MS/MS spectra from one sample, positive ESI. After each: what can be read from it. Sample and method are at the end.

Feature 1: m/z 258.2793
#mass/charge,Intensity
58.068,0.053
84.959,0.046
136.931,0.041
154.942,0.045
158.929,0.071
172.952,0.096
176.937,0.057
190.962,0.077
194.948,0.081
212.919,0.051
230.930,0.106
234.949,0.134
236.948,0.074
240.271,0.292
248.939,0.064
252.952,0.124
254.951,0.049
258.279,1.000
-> Composition C16H36NO+; not identified further. A better scan would help confirm this. Retention 6.2 min.

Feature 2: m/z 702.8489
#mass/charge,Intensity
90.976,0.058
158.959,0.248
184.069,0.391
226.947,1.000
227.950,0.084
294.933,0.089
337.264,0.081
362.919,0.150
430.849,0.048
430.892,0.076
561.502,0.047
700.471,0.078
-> Likely salt cluster ion: C7H14O21P2Na9+. Estimated probability 0.82. Retention 9.7 min.

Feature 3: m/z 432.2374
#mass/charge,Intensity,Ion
107.086,0.212,C8H11+
119.085,1.000,C9H11+
120.088,0.090,
135.080,0.662,C9H11O+
144.027,0.057,
147.064,0.084,C6H11O4+
161.013,0.060,
166.041,0.063,
169.050,0.049,
175.043,0.089,
185.014,0.064,
203.020,0.060,
275.152,0.262,C16H21NO3+•
293.164,0.062,
332.898,0.053,
365.130,0.223,
366.136,0.101,
383.139,0.083,
-> Composition C24H34NO6+; not identified further. A better scan would help confirm this. Estimated probability 0.97. Retention 5.8 min.

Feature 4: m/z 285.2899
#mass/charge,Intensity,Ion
83.086,0.028,
86.096,0.032,
105.069,0.034,
131.004,0.027,
133.065,0.288,
183.173,0.075,C12H23O+
184.072,0.077,
198.968,0.027,
207.030,0.031,
225.043,0.039,
240.233,1.000,C15H30NO+ (loss of C2H7N)
241.236,0.109,
243.054,0.140,
244.060,0.028,
244.936,0.055,
269.919,0.116,
270.911,0.030,
285.290,0.073,C17H37N2O+ precursor
-> Likely formula C17H36N2O ([M+H]+, ion C17H37N2O+). Estimated probability 0.84. Retention 5.2 min.
Ranked candidates for C17H36N2O [M+H]+: N-[3-(Dimethylamino)propyl]dodecanamide, CCCCCCCCCCCC(=O)NCCCN(C)C: 10%; N-[2-(dimethylamino)ethyl]tridecanamide, CCCCCCCCCCCCC(=O)NCCN(C)C: 4%; other: 86%

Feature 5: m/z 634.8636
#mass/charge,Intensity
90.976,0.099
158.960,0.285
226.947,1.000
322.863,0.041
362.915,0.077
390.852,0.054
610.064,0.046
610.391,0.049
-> Likely inorganic or metal-containing ion. Estimated probability 0.80. Retention 9.6 min.

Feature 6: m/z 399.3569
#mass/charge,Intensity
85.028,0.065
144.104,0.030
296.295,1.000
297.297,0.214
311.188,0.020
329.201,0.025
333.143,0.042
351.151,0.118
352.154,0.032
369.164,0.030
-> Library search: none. Tentative formulas, best first: C23H47N2O3+ (score 0.34, explains 35%). Retention 6.3 min.

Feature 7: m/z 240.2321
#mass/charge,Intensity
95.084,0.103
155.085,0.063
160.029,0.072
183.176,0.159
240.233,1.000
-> Composition C15H30NO+; not identified further. A better scan would help confirm this. Retention 5.1 min.

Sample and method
Organism: Mus musculus
Mass spectrometer: impact
Preparation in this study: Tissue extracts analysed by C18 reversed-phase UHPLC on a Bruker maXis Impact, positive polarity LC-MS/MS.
Method: C18 RP-UHPLC positive maXis Impact
Treatment: Candida colonization
Material: uterus
Accession: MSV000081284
